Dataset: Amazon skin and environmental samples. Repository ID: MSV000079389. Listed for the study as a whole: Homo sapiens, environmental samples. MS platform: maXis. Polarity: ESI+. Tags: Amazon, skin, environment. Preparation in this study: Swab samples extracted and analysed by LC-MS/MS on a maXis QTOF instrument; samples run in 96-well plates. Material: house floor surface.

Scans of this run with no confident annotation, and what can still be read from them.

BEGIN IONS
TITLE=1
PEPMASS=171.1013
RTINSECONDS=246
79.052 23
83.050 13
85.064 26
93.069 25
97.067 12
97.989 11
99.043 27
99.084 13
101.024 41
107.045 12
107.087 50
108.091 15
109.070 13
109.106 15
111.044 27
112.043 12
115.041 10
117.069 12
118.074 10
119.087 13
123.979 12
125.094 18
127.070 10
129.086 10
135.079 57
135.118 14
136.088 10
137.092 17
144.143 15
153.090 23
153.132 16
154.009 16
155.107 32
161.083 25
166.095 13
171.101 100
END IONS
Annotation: Ion formula probably C9H15O3+.

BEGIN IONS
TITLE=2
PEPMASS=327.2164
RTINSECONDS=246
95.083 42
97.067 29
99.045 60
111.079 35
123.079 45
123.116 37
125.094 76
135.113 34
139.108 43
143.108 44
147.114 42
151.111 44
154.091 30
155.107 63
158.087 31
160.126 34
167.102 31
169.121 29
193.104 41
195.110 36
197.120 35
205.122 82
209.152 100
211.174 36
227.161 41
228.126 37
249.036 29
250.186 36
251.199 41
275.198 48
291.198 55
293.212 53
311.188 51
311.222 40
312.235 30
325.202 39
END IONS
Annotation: Ion formula probably C18H31O5+. This scan alone may not settle the call. Much of the strong signal is not assigned to this ion.

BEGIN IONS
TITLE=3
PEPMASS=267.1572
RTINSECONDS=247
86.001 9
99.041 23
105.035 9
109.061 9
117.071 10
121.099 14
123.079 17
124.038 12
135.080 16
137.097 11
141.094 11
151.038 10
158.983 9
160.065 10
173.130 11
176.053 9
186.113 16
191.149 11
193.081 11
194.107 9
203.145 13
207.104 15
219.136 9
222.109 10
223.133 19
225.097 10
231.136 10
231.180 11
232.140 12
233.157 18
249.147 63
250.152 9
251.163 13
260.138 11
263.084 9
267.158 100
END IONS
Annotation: Ion formula probably C13H24NaO4+.

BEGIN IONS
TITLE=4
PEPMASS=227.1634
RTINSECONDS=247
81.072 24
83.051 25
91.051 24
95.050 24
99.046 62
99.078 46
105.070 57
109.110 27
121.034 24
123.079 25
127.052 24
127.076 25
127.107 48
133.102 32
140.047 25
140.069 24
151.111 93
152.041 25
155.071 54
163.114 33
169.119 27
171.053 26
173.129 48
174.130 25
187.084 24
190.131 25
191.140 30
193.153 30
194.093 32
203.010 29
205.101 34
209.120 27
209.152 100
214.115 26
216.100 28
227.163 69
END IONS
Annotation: Ion formula probably C13H23O3+. Much of the strong signal is not assigned to this ion.

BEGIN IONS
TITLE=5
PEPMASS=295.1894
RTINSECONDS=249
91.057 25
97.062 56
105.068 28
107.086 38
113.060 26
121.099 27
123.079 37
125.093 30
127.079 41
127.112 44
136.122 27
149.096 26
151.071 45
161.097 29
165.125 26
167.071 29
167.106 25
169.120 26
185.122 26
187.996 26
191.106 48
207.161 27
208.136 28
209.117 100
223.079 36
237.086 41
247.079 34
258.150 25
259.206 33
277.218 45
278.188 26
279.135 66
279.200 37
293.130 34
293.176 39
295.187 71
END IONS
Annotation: Fragments with one fitting formula: 107.086 C8H11+. No formula scored well. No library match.

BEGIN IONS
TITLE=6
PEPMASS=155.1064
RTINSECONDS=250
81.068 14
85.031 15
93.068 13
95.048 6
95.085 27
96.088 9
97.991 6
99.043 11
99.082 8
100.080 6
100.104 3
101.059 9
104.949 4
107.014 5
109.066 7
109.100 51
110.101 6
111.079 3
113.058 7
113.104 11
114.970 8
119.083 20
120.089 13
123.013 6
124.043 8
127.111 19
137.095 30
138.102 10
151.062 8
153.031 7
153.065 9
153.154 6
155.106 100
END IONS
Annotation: Composition C9H15O2+; not identified further.

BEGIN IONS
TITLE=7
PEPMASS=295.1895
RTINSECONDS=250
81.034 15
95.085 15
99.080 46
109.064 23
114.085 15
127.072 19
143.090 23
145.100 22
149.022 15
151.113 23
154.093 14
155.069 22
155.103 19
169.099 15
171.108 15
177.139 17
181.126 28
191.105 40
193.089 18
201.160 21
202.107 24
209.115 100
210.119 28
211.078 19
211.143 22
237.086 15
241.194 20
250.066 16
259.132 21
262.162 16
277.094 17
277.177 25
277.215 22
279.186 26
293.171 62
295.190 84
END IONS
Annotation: Composition C17H27O4+; not identified further. This scan alone may not settle the call. Much of the strong signal is not assigned to this ion.

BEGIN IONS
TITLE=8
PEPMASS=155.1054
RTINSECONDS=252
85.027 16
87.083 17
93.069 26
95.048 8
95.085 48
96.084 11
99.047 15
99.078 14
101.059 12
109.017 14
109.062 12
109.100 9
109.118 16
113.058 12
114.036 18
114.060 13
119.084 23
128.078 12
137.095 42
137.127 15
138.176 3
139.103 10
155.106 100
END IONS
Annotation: Mass differences fit H2O to 137.095, 2 H2O to 119.084, C2H6O to 109.062, C2H4O2 to 95.085. No formula scored well. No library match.

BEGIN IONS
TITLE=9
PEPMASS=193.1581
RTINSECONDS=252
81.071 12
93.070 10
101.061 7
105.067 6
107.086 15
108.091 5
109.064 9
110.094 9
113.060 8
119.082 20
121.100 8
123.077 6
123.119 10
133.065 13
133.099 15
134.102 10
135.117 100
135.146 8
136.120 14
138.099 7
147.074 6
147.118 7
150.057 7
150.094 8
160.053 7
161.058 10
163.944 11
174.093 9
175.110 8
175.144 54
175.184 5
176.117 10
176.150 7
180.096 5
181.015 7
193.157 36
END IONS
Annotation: Composition C13H21O+; not identified further. This scan alone may not settle the call.

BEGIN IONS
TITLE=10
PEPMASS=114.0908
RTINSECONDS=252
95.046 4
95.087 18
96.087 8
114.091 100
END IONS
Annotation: Composition C6H12NO+; not identified further. This scan alone may not settle the call.

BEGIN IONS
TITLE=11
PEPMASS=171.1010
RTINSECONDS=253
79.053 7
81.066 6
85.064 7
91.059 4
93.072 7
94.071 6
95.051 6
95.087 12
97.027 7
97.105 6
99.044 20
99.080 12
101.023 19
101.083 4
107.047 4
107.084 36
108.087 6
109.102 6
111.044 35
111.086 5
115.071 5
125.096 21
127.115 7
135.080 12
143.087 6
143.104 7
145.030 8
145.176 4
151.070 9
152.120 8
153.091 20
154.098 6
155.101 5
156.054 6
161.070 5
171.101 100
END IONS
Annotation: Composition C9H15O3+; not identified further.

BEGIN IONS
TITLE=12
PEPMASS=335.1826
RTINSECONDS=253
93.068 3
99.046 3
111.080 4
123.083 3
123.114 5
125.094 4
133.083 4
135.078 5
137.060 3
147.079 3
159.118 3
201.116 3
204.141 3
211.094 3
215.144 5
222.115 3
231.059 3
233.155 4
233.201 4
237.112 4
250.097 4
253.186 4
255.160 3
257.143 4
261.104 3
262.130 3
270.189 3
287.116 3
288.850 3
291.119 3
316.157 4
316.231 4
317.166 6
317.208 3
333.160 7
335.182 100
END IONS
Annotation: Ion formula probably C17H28NaO5+. This scan alone may not settle the call.

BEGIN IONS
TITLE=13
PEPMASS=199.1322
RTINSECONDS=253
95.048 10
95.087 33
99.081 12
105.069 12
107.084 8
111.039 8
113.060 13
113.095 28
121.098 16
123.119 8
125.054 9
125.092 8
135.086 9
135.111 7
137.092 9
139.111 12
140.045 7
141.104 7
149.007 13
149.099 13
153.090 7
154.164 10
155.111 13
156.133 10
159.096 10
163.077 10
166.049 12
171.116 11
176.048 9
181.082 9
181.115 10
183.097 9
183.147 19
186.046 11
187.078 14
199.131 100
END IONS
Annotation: Mass differences fit C2H6O to 153.090, C2H4O2 to 139.111. Fragments with one fitting formula: 99.081 C6H11O+. No formula scored well. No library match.

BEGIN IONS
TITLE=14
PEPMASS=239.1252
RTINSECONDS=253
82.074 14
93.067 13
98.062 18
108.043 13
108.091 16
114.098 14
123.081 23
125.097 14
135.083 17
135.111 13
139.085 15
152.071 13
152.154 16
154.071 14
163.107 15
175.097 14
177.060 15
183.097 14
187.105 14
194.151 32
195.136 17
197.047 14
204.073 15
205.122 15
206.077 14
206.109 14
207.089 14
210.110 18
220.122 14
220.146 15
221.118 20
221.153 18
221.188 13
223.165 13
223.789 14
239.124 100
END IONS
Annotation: Ion formula probably C11H20NaO4+. Another ion of the same compound would help confirm this. Much of the strong signal is not assigned to this ion.

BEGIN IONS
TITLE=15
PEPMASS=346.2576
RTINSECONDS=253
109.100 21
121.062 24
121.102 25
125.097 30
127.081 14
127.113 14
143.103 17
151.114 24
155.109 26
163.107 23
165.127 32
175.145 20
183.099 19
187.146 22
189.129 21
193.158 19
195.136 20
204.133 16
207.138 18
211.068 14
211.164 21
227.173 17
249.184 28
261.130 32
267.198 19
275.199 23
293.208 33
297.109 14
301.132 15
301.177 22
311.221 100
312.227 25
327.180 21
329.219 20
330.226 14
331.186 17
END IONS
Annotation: Ion formula probably C18H36NO5+. This scan alone may not settle the call.

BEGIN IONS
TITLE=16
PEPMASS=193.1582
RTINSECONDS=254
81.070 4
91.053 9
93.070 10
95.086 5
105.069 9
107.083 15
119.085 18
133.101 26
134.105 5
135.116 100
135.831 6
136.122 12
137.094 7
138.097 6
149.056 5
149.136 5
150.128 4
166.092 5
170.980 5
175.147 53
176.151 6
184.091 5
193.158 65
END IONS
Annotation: Likely formula C13H20O ([M+H]+, ion C13H21O+). Confidence 0.77.
Peaks:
m/z 81.070 C6H9+
m/z 93.070 C7H9+
m/z 95.086 C7H11+ (C6H10O lost)
m/z 105.069 C8H9+ (C5H12O lost)
m/z 119.085 C9H11+ (C4H10O lost)
m/z 133.101 C10H13+ (C3H8O lost)
m/z 135.116 C10H15+ (C3H6O lost)
m/z 175.147 C13H19+ (H2O lost)
m/z 193.158 precursor
Chance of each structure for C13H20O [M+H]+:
Ionone, CC(=O)C=CC1C(C)=CCCC1(C)C, p=0.09
1-(3-methyl-6-prop-1-en-2-ylcyclohex-2-en-1-yl)propan-2-one, C=C(C)C1CCC(C)=CC1CC(C)=O, p=0.05
pseudoionone, CC(=O)C=CC=C(C)CCC=C(C)C, p=0.04
none of these, p=0.82
